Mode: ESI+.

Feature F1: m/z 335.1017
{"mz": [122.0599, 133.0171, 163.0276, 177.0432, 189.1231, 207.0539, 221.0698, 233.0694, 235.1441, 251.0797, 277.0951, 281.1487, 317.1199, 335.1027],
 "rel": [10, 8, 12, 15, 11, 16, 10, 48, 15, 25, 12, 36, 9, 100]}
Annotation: Likely metal adduct ion. It comes off at 68 s.

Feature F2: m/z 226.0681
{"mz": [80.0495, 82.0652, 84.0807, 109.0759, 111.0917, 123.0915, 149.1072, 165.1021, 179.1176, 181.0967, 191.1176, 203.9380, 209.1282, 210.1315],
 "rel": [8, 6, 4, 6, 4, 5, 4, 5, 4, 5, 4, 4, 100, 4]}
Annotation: Small ions: 82.0652 C5H8N+, 80.0495 C5H6N+. No confident formula. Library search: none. It comes off at 63 s.

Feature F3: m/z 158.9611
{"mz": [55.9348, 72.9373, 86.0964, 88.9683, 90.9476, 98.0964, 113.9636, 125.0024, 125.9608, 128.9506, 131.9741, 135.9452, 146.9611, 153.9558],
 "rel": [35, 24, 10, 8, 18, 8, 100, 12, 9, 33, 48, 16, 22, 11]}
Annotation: Likely inorganic or metal-containing ion. It comes off at 67 s.

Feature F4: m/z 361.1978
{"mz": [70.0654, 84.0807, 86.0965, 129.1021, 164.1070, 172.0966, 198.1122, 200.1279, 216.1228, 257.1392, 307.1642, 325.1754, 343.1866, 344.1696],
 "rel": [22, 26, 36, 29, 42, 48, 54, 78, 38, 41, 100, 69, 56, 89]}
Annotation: Neutral losses: H2O to 343.1866. Ion formula probably C16H29N2O7+. This scan alone may not settle the call. It comes off at 62 s.

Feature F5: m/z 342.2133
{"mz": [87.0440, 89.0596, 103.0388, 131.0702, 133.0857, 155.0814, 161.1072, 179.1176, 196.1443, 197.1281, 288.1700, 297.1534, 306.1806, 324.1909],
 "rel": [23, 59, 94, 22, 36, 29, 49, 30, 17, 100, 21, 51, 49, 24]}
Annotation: Ion formula probably C14H32NO8+. This scan alone may not settle the call. It comes off at 64 s.

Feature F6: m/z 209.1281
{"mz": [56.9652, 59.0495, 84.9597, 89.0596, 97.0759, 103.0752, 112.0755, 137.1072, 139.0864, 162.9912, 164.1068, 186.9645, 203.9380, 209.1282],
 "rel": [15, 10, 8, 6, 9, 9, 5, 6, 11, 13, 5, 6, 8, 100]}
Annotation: Neutral losses: CH3NO to 164.1068. Fragment formulas: 139.0864 C7H11N2O+, 137.1072 C8H13N2+, 112.0755 C6H10NO+, 103.0752 C5H11O2+, 97.0759 C5H9N2+, 59.0495 C3H7O+. Ion formula probably C11H17N2O2+. It comes off at 66 s.

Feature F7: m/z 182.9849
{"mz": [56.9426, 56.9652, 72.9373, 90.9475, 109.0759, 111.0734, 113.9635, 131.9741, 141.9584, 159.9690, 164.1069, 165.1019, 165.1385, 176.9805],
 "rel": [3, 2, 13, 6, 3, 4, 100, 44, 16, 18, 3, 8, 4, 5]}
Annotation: Likely inorganic or metal-containing ion. It comes off at 67 s.

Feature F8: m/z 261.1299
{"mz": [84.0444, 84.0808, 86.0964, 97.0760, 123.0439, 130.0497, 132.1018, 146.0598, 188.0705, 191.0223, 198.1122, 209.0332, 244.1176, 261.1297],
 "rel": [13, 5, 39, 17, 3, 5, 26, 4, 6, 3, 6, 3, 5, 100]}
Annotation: No confident formula. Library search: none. It comes off at 62 s.

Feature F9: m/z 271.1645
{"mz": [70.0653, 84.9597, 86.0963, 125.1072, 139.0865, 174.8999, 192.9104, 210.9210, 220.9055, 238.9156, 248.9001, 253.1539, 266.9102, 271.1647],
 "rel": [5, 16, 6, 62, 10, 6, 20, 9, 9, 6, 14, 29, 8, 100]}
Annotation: Neutral losses: H2O to 253.1539, C6H10O4 to 125.1072. Ion formula probably C13H23N2O4+. This scan alone may not settle the call. It comes off at 66 s.

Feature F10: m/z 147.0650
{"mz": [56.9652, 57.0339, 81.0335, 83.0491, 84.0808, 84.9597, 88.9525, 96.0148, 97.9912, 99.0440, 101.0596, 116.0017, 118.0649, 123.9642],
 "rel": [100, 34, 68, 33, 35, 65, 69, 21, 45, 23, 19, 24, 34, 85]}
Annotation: Neutral losses: CH2O2 to 101.0596, CH2O2 + H2O to 83.0491. Small ions: 84.0808 C5H10N+, 57.0339 C3H5O+. No confident formula. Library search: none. It comes off at 65 s.

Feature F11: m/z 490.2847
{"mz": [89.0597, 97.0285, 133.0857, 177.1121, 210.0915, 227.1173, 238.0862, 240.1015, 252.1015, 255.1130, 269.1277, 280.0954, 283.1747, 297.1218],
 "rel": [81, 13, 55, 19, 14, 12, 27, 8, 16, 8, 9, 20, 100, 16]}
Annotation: Small ions: 97.0285 C5H5O2+, 89.0597 C4H9O2+. No confident formula. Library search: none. It comes off at 64 s.

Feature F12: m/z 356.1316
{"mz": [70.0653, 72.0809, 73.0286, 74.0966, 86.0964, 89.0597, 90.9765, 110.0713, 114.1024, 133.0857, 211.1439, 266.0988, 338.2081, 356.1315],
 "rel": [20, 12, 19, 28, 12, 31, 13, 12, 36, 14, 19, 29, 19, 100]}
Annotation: Small ions: 89.0597 C4H9O2+, 86.0964 C5H12N+, 74.0966 C4H12N+, 73.0286 C3H5O2+, 72.0809 C4H10N+, 70.0653 C4H8N+. No confident formula. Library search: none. It comes off at 70 s.

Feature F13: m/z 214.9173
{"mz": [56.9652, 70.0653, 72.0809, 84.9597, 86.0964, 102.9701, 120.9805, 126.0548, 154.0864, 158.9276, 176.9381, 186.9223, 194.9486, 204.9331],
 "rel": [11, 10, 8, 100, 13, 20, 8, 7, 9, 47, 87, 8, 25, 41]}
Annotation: Likely inorganic or metal-containing ion. It comes off at 70 s.

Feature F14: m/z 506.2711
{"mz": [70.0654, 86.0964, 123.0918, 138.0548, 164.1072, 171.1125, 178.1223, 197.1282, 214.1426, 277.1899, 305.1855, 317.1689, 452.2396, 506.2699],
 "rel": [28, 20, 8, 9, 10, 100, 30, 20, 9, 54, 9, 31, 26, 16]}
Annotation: Neutral losses: 3 H2O to 452.2396. Small ions: 164.1072 C10H14NO+, 123.0918 C7H11N2+, 86.0964 C5H12N+, 70.0654 C4H8N+. No confident formula. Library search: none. It comes off at 66 s.

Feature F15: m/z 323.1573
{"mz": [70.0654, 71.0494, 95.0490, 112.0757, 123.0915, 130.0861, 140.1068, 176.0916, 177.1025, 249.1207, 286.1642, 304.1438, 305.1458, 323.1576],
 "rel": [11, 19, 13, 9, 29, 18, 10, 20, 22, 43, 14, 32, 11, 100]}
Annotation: Ion formula probably C16H23N2O5+. This scan alone may not settle the call. It comes off at 63 s.

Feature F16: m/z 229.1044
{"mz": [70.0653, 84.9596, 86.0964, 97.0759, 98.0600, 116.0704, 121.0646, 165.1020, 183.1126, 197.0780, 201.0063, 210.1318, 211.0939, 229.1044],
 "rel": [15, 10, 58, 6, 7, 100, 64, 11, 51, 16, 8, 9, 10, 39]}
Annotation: Neutral losses: CH4O to 197.0780. Small ions: 97.0759 C5H9N2+, 86.0964 C5H12N+, 70.0653 C4H8N+. No confident formula. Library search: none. It comes off at 68 s.

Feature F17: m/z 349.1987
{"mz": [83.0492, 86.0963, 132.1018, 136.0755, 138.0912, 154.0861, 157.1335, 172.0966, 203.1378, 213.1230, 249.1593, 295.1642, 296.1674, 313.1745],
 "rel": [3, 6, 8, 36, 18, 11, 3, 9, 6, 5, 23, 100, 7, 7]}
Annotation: Ion formula probably C20H29O5+. The call may need more than this one scan. It comes off at 65 s.

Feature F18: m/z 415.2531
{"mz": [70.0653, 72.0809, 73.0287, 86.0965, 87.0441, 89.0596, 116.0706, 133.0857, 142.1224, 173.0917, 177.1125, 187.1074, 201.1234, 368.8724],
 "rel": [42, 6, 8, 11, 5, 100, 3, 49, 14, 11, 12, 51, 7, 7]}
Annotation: Small ions: 173.0917 C7H13N2O3+, 89.0596 C4H9O2+, 87.0441 C4H7O2+, 86.0965 C5H12N+, 73.0287 C3H5O2+, 72.0809 C4H10N+, 70.0653 C4H8N+. No confident formula. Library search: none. It comes off at 70 s.

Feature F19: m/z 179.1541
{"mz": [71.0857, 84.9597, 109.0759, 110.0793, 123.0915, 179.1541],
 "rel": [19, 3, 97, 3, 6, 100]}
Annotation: Fragments: 123.0915 C7H11N2+, 109.0759 C6H9N2+, 71.0857 C5H11+. Likely formula C11H18N2 ([M+H]+, ion C11H19N2+). It comes off at 64 s.

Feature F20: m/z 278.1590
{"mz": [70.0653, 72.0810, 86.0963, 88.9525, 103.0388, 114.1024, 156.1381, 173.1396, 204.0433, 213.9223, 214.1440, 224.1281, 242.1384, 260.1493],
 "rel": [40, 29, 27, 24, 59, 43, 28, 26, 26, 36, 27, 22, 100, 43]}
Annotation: Neutral losses: H2O to 260.1493, 2 H2O to 242.1384, 3 H2O to 224.1281, CH2O2 + H2O to 214.1440. Assigned ions: 260.1493 C12H22NO5+, 242.1384 C12H20NO4+, 103.0388 C4H7O3+. Likely formula C12H23NO6 ([M+H]+, ion C12H24NO6+). It comes off at 65 s.
Ranked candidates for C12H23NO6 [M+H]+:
0.21 O=C(O)CCCCCN1CC(O)C(O)C(O)C1CO
0.12 beta-anthropyranose, COC1C(O)OC(C)C(NC(=O)CC(C)(C)O)C1O
0.67 other

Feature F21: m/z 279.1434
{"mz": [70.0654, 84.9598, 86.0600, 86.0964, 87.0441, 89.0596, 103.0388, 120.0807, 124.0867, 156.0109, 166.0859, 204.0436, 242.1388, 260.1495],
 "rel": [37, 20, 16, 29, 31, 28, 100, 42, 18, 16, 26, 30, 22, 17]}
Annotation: Small ions: 120.0807 C8H10N+, 103.0388 C4H7O3+, 89.0596 C4H9O2+, 87.0441 C4H7O2+, 86.0964 C5H12N+, 86.0600 C4H8NO+, 70.0654 C4H8N+. No confident formula. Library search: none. It comes off at 70 s.

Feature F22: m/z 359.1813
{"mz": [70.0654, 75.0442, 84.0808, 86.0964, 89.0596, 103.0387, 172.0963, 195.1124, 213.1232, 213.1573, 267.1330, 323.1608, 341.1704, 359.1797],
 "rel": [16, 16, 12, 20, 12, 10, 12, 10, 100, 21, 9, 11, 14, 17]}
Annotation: Neutral losses: H2O to 341.1704, 2 H2O to 323.1608, C6H10O4 to 213.1232. Fragment formulas: 213.1232 C10H17N2O3+, 86.0964 C5H12N+, 70.0654 C4H8N+. Ion formula probably C16H27N2O7+. It comes off at 69 s.

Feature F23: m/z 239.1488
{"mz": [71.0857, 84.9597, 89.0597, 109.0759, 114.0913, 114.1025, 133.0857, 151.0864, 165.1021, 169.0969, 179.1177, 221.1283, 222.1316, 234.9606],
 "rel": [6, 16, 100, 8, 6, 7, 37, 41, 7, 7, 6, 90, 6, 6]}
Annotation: Main product ions: 89.0597 C4H9O2+, 71.0857 C5H11+. Tentatively pentaethylene glycol, OCCOCCOCCOCCOCCO or a related isomer (C10H22O6, [M+H]+). It comes off at 66 s.

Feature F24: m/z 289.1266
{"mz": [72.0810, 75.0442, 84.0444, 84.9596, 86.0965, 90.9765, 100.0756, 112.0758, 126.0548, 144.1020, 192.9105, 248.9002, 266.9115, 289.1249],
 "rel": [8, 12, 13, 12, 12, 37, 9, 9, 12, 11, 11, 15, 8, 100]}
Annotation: Small ions: 144.1020 C7H14NO2+, 112.0758 C6H10NO+, 86.0965 C5H12N+, 84.0444 C4H6NO+, 75.0442 C3H7O2+, 72.0810 C4H10N+. No confident formula. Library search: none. It comes off at 69 s.

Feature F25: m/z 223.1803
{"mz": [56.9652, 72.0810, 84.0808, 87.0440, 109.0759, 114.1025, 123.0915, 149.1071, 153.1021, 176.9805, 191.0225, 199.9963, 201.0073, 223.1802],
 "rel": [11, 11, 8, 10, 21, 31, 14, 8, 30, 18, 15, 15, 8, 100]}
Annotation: Small ions: 149.1071 C9H13N2+, 123.0915 C7H11N2+, 109.0759 C6H9N2+, 84.0808 C5H10N+, 72.0810 C4H10N+. No confident formula. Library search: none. It comes off at 68 s.

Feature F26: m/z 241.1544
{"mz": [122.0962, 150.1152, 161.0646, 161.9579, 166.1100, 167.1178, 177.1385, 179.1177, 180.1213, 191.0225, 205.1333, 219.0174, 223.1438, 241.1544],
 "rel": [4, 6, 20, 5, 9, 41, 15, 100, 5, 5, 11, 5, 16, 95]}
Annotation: Neutral losses: H2O to 223.1438, 2 H2O to 205.1333, CH2O2 + H2O to 177.1385. Likely formula C12H20N2O3 ([M+H]+, ion C12H21N2O3+). It comes off at 63 s.

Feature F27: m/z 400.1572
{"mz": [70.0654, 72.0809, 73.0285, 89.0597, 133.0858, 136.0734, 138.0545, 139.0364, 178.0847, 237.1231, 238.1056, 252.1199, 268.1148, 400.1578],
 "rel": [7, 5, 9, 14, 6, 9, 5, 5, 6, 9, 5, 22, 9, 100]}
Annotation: Neutral losses: C5H8O4 to 268.1148, C6H10O5 to 238.1056. Ion formula probably C16H27NNaO9+. This ion alone may not settle the call. It comes off at 69 s.

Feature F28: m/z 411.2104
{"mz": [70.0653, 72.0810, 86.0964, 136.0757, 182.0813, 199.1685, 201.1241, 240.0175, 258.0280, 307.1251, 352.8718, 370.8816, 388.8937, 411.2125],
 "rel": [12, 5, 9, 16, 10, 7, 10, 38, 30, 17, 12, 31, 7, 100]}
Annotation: Small ions: 136.0757 C8H10NO+, 86.0964 C5H12N+, 72.0810 C4H10N+, 70.0653 C4H8N+. No confident formula. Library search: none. It comes off at 65 s.

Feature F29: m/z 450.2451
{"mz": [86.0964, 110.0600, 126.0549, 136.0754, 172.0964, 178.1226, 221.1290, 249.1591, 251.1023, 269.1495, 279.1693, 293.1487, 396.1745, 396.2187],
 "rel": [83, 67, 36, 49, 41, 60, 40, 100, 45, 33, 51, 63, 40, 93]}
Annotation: Small ions: 86.0964 C5H12N+. No confident formula. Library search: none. It comes off at 62 s.

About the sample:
Species: Homo sapiens
Instrument: Q Exactive
Study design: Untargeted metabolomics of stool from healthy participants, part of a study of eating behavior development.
Material: stool
Extract: ethanol-water (9:1)
Method: C18 RP-UHPLC, Q Exactive, positive mode
Clinical group: healthy
Study: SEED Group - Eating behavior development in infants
Tags: Metabolomics
Repository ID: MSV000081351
